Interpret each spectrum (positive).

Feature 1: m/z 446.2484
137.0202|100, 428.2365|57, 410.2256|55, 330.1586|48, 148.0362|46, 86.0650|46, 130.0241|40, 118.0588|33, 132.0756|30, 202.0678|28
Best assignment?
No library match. Formula: undetermined. Neutral losses: H2O to 428.2365, 2 H2O to 410.2256. RT = 235 s

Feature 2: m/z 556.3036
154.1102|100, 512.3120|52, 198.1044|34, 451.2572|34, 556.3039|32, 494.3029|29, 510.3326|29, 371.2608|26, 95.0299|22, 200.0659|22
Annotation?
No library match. Formula: undetermined. Neutral losses: CO2 to 512.3120. RT = 233 s

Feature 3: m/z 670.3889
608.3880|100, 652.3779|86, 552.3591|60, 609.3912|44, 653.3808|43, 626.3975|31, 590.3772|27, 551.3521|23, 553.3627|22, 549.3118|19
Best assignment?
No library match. Formula: undetermined. Neutral losses: H2O to 652.3779, CO2 to 626.3975. RT = 234 s

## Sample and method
Source: Aspropaxillus giganteus
Mass spectrometer: impact HD
Sample metadata: material: mushroom fruiting body tissue; extract: methanol; setting: wild collected, mushroom festival, rural
Dataset: Mount Pisgah Mushrooms 2019 Samples
